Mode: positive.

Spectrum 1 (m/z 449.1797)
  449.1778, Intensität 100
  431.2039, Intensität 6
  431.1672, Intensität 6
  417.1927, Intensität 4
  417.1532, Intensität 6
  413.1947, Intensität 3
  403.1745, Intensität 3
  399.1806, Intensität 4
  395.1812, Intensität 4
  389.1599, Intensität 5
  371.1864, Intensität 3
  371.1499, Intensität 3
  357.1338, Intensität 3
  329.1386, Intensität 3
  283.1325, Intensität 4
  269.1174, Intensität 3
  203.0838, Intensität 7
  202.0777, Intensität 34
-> Ranked ion formulas (unconfirmed): C23H29O9+ (69% of fragment height). Top candidate: [M+H]+ of C23H28O9. Assuming C23H29O9+: assigned ions: 417.1532 C22H25O8+, 403.1745 C22H27O7+, 389.1599 C21H25O7+, 371.1864 C22H27O5+, 371.1499 C21H23O6+, 357.1338 C20H21O6+, 329.1386 C19H21O5+, 283.1325 C18H19O3+, 269.1174 C17H17O3+. Neutral losses: CH4O to 417.1532. tR 436 s.

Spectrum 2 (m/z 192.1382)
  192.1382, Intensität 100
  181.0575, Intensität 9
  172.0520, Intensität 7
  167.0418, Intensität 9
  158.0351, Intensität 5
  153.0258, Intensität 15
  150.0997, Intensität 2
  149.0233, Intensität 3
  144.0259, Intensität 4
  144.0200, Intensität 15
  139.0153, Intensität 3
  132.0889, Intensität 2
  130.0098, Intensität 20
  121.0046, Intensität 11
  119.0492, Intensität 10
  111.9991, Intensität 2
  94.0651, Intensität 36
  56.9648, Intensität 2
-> Best ion formula, uncertain: C12H18NO+. tR 497 s.

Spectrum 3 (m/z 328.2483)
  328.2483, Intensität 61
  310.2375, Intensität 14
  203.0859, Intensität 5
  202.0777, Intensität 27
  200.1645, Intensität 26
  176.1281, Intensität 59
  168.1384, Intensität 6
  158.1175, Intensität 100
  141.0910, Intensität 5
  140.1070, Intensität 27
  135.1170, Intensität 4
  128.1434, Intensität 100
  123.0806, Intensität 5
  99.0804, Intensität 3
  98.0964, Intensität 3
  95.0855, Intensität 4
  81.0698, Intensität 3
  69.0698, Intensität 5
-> Tentatively CC(C)CC1NC(=O)CCCCCCCC(C)OC(=O)CC1O or a related isomer (C18H33NO4, [M+H]+). Estimated probability 0.58. tR 492 s.
Peak formulas, by exact mass: 69.0698 = C5H9+; 95.0855 = C7H11+; 123.0806 = C8H11O+; 128.1434 = C8H18N+; 140.1070 = C8H14NO+; 141.0910 = C8H13O2+; 158.1175 = C8H16NO2+; 168.1384 = C10H18NO+; 176.1281 = C8H18NO3+; 200.1645 = C11H22NO2+; 310.2375 = C18H32NO3+ (loss of H2O); 328.2483 = C18H34NO4+ precursor

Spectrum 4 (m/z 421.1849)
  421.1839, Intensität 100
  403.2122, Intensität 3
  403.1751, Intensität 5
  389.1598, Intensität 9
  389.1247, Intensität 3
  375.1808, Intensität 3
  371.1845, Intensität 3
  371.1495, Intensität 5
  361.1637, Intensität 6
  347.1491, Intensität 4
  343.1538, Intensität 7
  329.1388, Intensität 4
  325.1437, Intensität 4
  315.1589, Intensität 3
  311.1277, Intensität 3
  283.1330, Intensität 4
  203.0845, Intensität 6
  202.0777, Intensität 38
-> Ion C22H29O8+, likely [M+H]+ of C22H28O8; structure open. Estimated probability 0.85. tR 456 s.
Peak formulas, by exact mass: 283.1330 = C18H19O3+; 311.1277 = C19H19O4+; 315.1589 = C19H23O4+; 325.1437 = C20H21O4+ (loss of C2H8O4); 329.1388 = C19H21O5+ (loss of C3H8O3); 343.1538 = C20H23O5+ (loss of C2H6O3); 347.1491 = C19H23O6+ (loss of C3H6O2); 361.1637 = C20H25O6+ (loss of C2H4O2); 371.1495 = C21H23O6+ (loss of CH6O2); 375.1808 = C21H27O6+ (loss of CH2O2); 389.1598 = C21H25O7+ (loss of CH4O); 403.1751 = C22H27O7+ (loss of H2O); 421.1839 = C22H29O8+ precursor

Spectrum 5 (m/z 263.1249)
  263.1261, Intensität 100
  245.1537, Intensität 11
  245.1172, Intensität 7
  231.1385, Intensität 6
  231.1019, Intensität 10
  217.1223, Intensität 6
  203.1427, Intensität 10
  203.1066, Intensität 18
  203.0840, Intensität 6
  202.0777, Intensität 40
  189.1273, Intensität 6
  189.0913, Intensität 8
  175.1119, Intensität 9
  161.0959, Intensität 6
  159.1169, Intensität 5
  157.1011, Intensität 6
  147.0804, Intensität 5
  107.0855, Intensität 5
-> Best ion formula, uncertain: C13H20NaO4+. Another ion of the same compound would help confirm this. tR 479 s.

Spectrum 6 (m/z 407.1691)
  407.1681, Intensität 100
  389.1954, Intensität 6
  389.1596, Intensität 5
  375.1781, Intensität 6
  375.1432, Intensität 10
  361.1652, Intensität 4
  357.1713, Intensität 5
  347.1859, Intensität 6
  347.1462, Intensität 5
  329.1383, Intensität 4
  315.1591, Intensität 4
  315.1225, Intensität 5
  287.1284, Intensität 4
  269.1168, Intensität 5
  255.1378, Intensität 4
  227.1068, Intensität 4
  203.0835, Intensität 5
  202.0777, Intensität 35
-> Ion C21H27O8+, likely [M+H]+ of C21H26O8; structure open. Estimated probability 0.81. tR 461 s.
Peak formulas, by exact mass: 227.1068 = C15H15O2+; 255.1378 = C17H19O2+; 269.1168 = C17H17O3+; 287.1284 = C17H19O4+; 315.1225 = C18H19O5+ (loss of C3H8O3); 315.1591 = C19H23O4+ (loss of C2H4O4); 329.1383 = C19H21O5+ (loss of C2H6O3); 361.1652 = C20H25O6+ (loss of CH2O2); 375.1432 = C20H23O7+ (loss of CH4O); 389.1596 = C21H25O7+ (loss of H2O); 407.1681 = C21H27O8+ precursor

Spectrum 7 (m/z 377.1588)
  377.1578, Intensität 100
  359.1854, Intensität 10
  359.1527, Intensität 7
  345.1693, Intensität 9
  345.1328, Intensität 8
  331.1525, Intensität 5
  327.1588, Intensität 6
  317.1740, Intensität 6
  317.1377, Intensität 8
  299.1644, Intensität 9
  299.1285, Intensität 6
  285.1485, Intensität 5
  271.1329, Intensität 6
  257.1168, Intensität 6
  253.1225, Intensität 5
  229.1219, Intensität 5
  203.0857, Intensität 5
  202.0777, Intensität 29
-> Best ion formula, uncertain: C20H25O7+. May be an in-source fragment. Estimated probability 0.89. tR 443 s.
Peak formulas, by exact mass: 229.1219 = C15H17O2+; 253.1225 = C17H17O2+; 257.1168 = C16H17O3+; 271.1329 = C17H19O3+; 285.1485 = C18H21O3+ (loss of C2H4O4); 299.1285 = C18H19O4+ (loss of C2H6O3); 299.1644 = C19H23O3+ (loss of CH2O4); 317.1377 = C18H21O5+ (loss of C2H4O2); 345.1328 = C19H21O6+ (loss of CH4O); 377.1578 = C20H25O7+ precursor

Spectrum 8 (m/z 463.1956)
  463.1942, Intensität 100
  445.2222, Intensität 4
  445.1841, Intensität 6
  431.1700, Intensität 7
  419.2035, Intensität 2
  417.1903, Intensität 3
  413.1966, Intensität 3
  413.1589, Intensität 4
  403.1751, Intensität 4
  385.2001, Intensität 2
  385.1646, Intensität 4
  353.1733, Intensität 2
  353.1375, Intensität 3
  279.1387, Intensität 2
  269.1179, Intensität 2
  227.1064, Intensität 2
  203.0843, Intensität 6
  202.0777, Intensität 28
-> Best ion formula, uncertain: C24H31O9+. Estimated probability 0.63. tR 449 s.
Candidates for C24H30O9 [M+H]+, with the chance of each: COC(=O)C1CC(OC(C)=O)C(=O)C2C1(C)CCC1C(=O)OC(C(O)c3ccco3)CC12C: 0.14; COC(=O)C1CC(OC(C)=O)C(=O)C2C1(C)CCC1C(=O)OC(c3ccoc3CO)CC12C: 0.10; Retrocalamin, COC(=O)CC(O)C1(C)CC(=O)C(O)C2(C)C1CCC1(C)C(c3ccoc3)OC(=O)C3OC312: 0.04; not listed: 0.72
Peak formulas, by exact mass: 227.1064 = C15H15O2+; 269.1179 = C17H17O3+; 279.1387 = C19H19O2+; 353.1375 = C21H21O5+; 385.1646 = C22H25O6+ (loss of C2H6O3); 385.2001 = C23H29O5+ (loss of CH2O4); 403.1751 = C22H27O7+ (loss of C2H4O2); 413.1589 = C23H25O7+ (loss of CH6O2); 417.1903 = C23H29O7+ (loss of CH2O2); 431.1700 = C23H27O8+ (loss of CH4O); 463.1942 = C24H31O9+ precursor

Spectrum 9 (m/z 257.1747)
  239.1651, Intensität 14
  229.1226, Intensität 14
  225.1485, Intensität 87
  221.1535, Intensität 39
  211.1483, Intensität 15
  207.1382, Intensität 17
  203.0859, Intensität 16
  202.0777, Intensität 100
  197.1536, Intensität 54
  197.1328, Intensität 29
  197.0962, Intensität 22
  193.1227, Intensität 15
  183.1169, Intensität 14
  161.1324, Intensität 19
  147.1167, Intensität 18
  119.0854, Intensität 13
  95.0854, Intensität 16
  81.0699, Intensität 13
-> Ion C14H25O4+, likely [M+H]+ of C14H24O4; structure open. Estimated probability 0.90. tR 466 s.
Peak formulas, by exact mass: 81.0699 = C6H9+; 95.0854 = C7H11+; 119.0854 = C9H11+; 147.1167 = C11H15+; 161.1324 = C12H17+ (loss of C2H8O4); 193.1227 = C12H17O2+ (loss of C2H8O2); 197.1536 = C12H21O2+ (loss of C2H4O2); 207.1382 = C13H19O2+ (loss of CH6O2); 221.1535 = C14H21O2+ (loss of 2 H2O); 225.1485 = C13H21O3+ (loss of CH4O); 239.1651 = C14H23O3+ (loss of H2O)

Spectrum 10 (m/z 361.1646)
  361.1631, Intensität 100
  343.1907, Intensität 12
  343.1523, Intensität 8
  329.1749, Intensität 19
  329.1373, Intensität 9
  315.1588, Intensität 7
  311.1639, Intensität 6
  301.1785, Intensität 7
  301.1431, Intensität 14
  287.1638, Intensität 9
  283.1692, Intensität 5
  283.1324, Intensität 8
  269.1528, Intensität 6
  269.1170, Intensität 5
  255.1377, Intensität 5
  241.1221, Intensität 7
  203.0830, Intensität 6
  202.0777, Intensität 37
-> Ion C20H25O6+, likely [M+H]+ of C20H24O6; structure open. tR 477 s.

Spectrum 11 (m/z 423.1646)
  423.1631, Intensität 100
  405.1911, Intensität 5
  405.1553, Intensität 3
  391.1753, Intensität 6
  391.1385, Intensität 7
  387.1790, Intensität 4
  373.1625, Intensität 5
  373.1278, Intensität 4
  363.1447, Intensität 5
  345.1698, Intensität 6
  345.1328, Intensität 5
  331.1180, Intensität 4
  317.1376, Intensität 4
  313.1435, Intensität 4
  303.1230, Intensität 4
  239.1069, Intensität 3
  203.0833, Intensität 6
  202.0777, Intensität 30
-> Ion C21H27O9+, likely [M+H]+ of C21H26O9; structure open. Estimated probability 0.82. tR 431 s.
Peak formulas, by exact mass: 239.1069 = C16H15O2+; 303.1230 = C17H19O5+; 313.1435 = C19H21O4+; 317.1376 = C18H21O5+; 331.1180 = C18H19O6+ (loss of C3H8O3); 345.1328 = C19H21O6+ (loss of C2H6O3); 345.1698 = C20H25O5+ (loss of CH2O4); 363.1447 = C19H23O7+ (loss of C2H4O2); 373.1278 = C20H21O7+ (loss of CH6O2); 391.1385 = C20H23O8+ (loss of CH4O); 405.1553 = C21H25O8+ (loss of H2O); 423.1631 = C21H27O9+ precursor

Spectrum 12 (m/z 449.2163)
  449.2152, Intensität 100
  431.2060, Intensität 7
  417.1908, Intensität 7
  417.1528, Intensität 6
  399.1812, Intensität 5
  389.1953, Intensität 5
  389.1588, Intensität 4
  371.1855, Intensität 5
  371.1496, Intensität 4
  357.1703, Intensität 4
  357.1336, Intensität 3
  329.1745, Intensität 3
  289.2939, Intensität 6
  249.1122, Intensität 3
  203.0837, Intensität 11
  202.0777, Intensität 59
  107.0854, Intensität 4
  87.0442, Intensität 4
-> Ranked ion formulas (unconfirmed): C24H33O8+ (72% of fragment height). Top candidate: [M+H]+ of C24H32O8. Assuming C24H33O8+: fragment formulas: 431.2060 C24H31O7+, 417.1908 C23H29O7+, 399.1812 C23H27O6+, 389.1953 C22H29O6+, 389.1588 C21H25O7+, 371.1855 C22H27O5+, 371.1496 C21H23O6+, 357.1703 C21H25O5+, 329.1745 C20H25O4+, 249.1122 C14H17O4+, 107.0854 C8H11+, 87.0442 C4H7O2+. Neutral losses: H2O to 431.2060, CH4O to 417.1908. tR 499 s.

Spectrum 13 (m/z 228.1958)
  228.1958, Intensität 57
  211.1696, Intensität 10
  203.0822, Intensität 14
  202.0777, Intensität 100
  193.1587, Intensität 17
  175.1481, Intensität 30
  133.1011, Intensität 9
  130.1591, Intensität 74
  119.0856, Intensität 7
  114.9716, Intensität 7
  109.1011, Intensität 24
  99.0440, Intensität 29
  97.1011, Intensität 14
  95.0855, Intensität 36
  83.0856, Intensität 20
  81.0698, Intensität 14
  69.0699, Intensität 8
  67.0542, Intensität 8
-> Ion C13H26NO2+, likely [M+H]+ of C13H25NO2; structure open. Estimated probability 0.85. tR 490 s.
Peak formulas, by exact mass: 67.0542 = C5H7+; 69.0699 = C5H9+; 81.0698 = C6H9+; 83.0856 = C6H11+; 95.0855 = C7H11+; 97.1011 = C7H13+; 99.0440 = C5H7O2+; 109.1011 = C8H13+; 119.0856 = C9H11+; 130.1591 = C8H20N+ (loss of C5H6O2); 133.1011 = C10H13+ (loss of C3H13NO2); 175.1481 = C13H19+ (loss of 2 H2O + NH3); 193.1587 = C13H21O+ (loss of H2O + NH3); 211.1696 = C13H23O2+ (loss of NH3); 228.1958 = C13H26NO2+ precursor

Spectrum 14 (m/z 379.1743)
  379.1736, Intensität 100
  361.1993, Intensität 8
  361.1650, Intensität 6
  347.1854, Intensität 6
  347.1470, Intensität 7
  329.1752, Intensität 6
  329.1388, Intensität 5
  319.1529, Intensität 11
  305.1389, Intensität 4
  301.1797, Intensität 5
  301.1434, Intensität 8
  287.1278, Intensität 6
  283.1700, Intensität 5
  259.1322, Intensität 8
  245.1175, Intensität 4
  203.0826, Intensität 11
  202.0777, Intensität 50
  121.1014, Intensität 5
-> Ranked ion formulas (unconfirmed): C20H27O7+ (73% of fragment height). Top candidate: [M+H]+ of C20H26O7. Assuming C20H27O7+: main product ions: 361.1650 C20H25O6+, 329.1388 C19H21O5+, 305.1389 C17H21O5+, 301.1797 C19H25O3+, 301.1434 C18H21O4+, 287.1278 C17H19O4+, 283.1700 C19H23O2+, 259.1322 C16H19O3+, 245.1175 C15H17O3+, 121.1014 C9H13+. Neutral losses: CH4O to 347.1470, C2H4O2 to 319.1529. tR 499 s.

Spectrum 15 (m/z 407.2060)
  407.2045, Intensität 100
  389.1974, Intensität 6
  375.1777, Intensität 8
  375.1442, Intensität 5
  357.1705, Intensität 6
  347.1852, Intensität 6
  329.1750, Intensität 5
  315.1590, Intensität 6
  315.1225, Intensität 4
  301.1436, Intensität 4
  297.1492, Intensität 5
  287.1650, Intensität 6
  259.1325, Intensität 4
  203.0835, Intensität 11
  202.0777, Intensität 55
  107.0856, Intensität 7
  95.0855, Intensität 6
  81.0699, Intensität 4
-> Low-mass fragments fit 107.0856 C8H11+, 95.0855 C7H11+, 81.0699 C6H9+. tR 516 s.

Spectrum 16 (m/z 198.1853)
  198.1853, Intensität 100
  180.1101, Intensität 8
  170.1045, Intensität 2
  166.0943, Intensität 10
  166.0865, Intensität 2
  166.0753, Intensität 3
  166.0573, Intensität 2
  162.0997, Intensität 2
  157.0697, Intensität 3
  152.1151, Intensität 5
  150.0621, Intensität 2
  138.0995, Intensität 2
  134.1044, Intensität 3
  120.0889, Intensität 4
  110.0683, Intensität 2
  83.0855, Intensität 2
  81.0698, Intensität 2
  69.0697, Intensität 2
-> Best ion formula, uncertain: C12H24NO+. tR 450 s.

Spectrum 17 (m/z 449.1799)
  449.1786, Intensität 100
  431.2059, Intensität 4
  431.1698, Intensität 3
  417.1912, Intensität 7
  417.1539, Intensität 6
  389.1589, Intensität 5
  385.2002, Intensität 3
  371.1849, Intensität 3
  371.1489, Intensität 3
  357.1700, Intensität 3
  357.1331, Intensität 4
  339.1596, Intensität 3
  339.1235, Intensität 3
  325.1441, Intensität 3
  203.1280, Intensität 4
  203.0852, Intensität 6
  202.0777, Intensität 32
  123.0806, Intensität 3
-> Ranked ion formulas (unconfirmed): C23H29O9+ (91% of fragment height). Top candidate: [M+H]+ of C23H28O9. Assuming C23H29O9+: main product ions: 431.1698 C23H27O8+, 417.1539 C22H25O8+, 389.1589 C21H25O7+, 371.1849 C22H27O5+, 371.1489 C21H23O6+, 357.1700 C21H25O5+, 357.1331 C20H21O6+, 339.1596 C21H23O4+, 339.1235 C20H19O5+, 325.1441 C20H21O4+, 203.1280 C10H19O4+, 123.0806 C8H11O+. Neutral losses: H2O to 431.1698, CH4O to 417.1539, C2H4O2 to 389.1589. tR 458 s.

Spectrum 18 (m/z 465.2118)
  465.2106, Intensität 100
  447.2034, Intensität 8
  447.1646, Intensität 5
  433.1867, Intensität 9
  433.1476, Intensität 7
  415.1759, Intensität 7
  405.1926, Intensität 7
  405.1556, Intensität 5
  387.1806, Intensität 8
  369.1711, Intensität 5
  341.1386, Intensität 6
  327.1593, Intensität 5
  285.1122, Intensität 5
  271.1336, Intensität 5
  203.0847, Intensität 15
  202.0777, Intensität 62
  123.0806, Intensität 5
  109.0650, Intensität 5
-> Best ion formula, uncertain: C24H33O9+. Estimated probability 0.84. tR 458 s.
Peak formulas, by exact mass: 109.0650 = C7H9O+; 123.0806 = C8H11O+; 271.1336 = C17H19O3+; 285.1122 = C17H17O4+; 327.1593 = C20H23O4+; 387.1806 = C22H27O6+ (loss of C2H6O3); 415.1759 = C23H27O7+ (loss of CH6O2); 433.1867 = C23H29O8+ (loss of CH4O); 465.2106 = C24H33O9+ precursor

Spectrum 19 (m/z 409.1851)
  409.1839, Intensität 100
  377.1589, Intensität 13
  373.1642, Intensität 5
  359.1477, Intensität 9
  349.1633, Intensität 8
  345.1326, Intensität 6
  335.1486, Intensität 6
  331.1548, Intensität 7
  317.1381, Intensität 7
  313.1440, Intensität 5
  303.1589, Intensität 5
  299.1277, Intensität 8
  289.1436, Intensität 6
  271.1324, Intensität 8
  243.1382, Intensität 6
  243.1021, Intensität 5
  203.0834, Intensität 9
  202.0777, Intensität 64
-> Ion C21H29O8+, likely [M+H]+ of C21H28O8; structure open. Estimated probability 0.82. tR 471 s.
Peak formulas, by exact mass: 243.1021 = C15H15O3+; 243.1382 = C16H19O2+; 271.1324 = C17H19O3+; 289.1436 = C17H21O4+; 299.1277 = C18H19O4+; 303.1589 = C18H23O4+; 313.1440 = C19H21O4+ (loss of C2H8O4); 317.1381 = C18H21O5+ (loss of C3H8O3); 331.1548 = C19H23O5+ (loss of C2H6O3); 335.1486 = C18H23O6+ (loss of C3H6O2); 345.1326 = C19H21O6+ (loss of C2H8O2); 373.1642 = C21H25O6+ (loss of 2 H2O); 377.1589 = C20H25O7+ (loss of CH4O); 409.1839 = C21H29O8+ precursor

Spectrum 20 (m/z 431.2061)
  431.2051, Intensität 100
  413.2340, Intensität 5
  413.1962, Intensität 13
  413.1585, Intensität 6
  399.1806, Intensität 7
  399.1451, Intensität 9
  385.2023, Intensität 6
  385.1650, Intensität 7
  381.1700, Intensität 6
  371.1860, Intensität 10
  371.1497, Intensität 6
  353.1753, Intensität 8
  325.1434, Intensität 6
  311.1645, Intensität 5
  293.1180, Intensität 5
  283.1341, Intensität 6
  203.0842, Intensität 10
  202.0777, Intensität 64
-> Best ion formula, uncertain: C24H31O7+. This spectrum alone may not be enough to confirm it. Estimated probability 0.68. tR 450 s.
Peak formulas, by exact mass: 311.1645 = C20H23O3+; 325.1434 = C20H21O4+; 353.1753 = C22H25O4+ (loss of C2H6O3); 371.1497 = C21H23O6+ (loss of C3H8O); 371.1860 = C22H27O5+ (loss of C2H4O2); 381.1700 = C23H25O5+ (loss of CH6O2); 385.1650 = C22H25O6+ (loss of C2H6O); 399.1806 = C23H27O6+ (loss of CH4O); 413.1962 = C24H29O6+ (loss of H2O); 431.2051 = C24H31O7+ precursor

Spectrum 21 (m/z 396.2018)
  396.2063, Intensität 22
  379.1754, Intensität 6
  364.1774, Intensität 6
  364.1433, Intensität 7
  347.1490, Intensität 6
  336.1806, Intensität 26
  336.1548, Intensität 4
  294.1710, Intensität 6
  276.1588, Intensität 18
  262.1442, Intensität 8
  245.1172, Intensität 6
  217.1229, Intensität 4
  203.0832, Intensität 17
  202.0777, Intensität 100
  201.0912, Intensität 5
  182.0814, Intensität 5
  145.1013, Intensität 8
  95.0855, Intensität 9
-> Ion C20H30NO7+, likely [M+H]+ of C20H29NO7; structure open. Estimated probability 0.80. tR 446 s.
Peak formulas, by exact mass: 95.0855 = C7H11+; 145.1013 = C11H13+; 182.0814 = C9H12NO3+; 201.0912 = C13H13O2+; 245.1172 = C15H17O3+; 262.1442 = C15H20NO3+; 276.1588 = C16H22NO3+; 336.1806 = C18H26NO5+ (loss of C2H4O2); 347.1490 = C19H23O6+ (loss of CH7NO); 379.1754 = C20H27O7+ (loss of NH3); 396.2063 = C20H30NO7+ precursor

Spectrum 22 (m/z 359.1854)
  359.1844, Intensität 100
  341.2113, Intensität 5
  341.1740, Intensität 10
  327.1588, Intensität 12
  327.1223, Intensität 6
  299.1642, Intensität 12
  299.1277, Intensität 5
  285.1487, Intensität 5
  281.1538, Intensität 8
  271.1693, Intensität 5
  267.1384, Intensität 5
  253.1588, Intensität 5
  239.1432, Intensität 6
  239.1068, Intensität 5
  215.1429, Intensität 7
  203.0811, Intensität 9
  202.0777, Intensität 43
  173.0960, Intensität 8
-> Ion C21H27O5+, likely [M+H]+ of C21H26O5; structure open. Estimated probability 0.78. tR 518 s.
Candidates for C21H26O5 [M+H]+, with the chance of each: COC(=O)C1=CCCC2C1(C)CCC(C)C21CC(c2ccoc2)OC1=O: 0.15; COC(=O)C1(C)CC(=O)CC2(C)C1=C(O)C(=O)C13CC4C(CC21)C4(C)C3: 0.05; not listed: 0.80
Peak formulas, by exact mass: 173.0960 = C12H13O+; 215.1429 = C15H19O+; 239.1068 = C16H15O2+; 239.1432 = C17H19O+; 253.1588 = C18H21O+; 267.1384 = C18H19O2+ (loss of C3H8O3); 271.1693 = C18H23O2+ (loss of C3H4O3); 281.1538 = C19H21O2+ (loss of C2H6O3); 285.1487 = C18H21O3+ (loss of C3H6O2); 299.1277 = C18H19O4+ (loss of C3H8O); 299.1642 = C19H23O3+ (loss of C2H4O2); 327.1588 = C20H23O4+ (loss of CH4O); 341.1740 = C21H25O4+ (loss of H2O); 359.1844 = C21H27O5+ precursor

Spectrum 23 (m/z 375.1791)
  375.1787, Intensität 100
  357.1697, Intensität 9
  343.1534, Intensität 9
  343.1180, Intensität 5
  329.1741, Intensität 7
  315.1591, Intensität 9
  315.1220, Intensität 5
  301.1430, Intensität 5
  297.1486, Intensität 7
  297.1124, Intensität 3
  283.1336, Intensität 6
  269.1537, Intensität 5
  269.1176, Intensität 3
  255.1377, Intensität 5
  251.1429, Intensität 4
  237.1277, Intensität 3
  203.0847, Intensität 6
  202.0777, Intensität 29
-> Ion C21H27O6+, likely [M+H]+ of C21H26O6; structure open. Estimated probability 0.84. tR 447 s.
Peak formulas, by exact mass: 237.1277 = C17H17O+; 251.1429 = C18H19O+; 255.1377 = C17H19O2+; 269.1176 = C17H17O3+; 269.1537 = C18H21O2+; 283.1336 = C18H19O3+ (loss of C3H8O3); 297.1124 = C18H17O4+ (loss of C3H10O2); 297.1486 = C19H21O3+ (loss of C2H6O3); 301.1430 = C18H21O4+ (loss of C3H6O2); 315.1220 = C18H19O5+ (loss of C3H8O); 315.1591 = C19H23O4+ (loss of C2H4O2); 329.1741 = C20H25O4+ (loss of CH2O2); 343.1534 = C20H23O5+ (loss of CH4O); 357.1697 = C21H25O5+ (loss of H2O); 375.1787 = C21H27O6+ precursor

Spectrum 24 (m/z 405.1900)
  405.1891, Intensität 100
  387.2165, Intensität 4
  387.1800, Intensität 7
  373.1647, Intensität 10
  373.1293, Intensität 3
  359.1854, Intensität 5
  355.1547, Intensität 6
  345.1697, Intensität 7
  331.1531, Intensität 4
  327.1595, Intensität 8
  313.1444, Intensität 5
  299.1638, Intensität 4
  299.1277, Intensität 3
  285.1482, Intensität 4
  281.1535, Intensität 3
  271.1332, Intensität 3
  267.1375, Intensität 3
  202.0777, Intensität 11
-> Ion C22H29O7+, likely [M+H]+ of C22H28O7; structure open. Estimated probability 0.88. tR 482 s.
Peak formulas, by exact mass: 267.1375 = C18H19O2+; 271.1332 = C17H19O3+; 281.1535 = C19H21O2+; 285.1482 = C18H21O3+; 299.1277 = C18H19O4+; 299.1638 = C19H23O3+; 327.1595 = C20H23O4+ (loss of C2H6O3); 331.1531 = C19H23O5+ (loss of C3H6O2); 345.1697 = C20H25O5+ (loss of C2H4O2); 355.1547 = C21H23O5+ (loss of CH6O2); 359.1854 = C21H27O5+ (loss of CH2O2); 373.1647 = C21H25O6+ (loss of CH4O); 387.1800 = C22H27O6+ (loss of H2O); 405.1891 = C22H29O7+ precursor

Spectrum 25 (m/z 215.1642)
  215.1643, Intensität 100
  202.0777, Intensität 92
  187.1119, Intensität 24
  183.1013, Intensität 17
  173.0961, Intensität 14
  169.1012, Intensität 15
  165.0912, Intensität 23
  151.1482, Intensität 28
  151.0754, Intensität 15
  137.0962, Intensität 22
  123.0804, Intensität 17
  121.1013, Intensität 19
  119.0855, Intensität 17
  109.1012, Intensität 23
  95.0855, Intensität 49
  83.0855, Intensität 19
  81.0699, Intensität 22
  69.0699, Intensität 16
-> Ion C12H23O3+, likely [M+H]+ of C12H22O3; structure open. Estimated probability 0.95. tR 460 s.
Peak formulas, by exact mass: 69.0699 = C5H9+; 81.0699 = C6H9+; 83.0855 = C6H11+; 95.0855 = C7H11+; 109.1012 = C8H13+; 119.0855 = C9H11+ (loss of C3H12O3); 121.1013 = C9H13+ (loss of C3H10O3); 137.0962 = C9H13O+ (loss of C3H10O2); 151.1482 = C11H19+ (loss of CH2O2 + H2O); 215.1643 = C12H23O3+ precursor

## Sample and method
Listed for the study as a whole: Synechococcus, environmental samples
MS platform: Orbitrap Exploris 480
Preparation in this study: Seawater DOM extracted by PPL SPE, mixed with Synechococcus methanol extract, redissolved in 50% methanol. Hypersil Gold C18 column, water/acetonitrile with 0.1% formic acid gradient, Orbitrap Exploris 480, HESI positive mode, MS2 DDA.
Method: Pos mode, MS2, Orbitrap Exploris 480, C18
Material: DOM extract with medium algal extract (15 ug)
Project: DOM Interlab Ring Trial LCMS - Lab 26
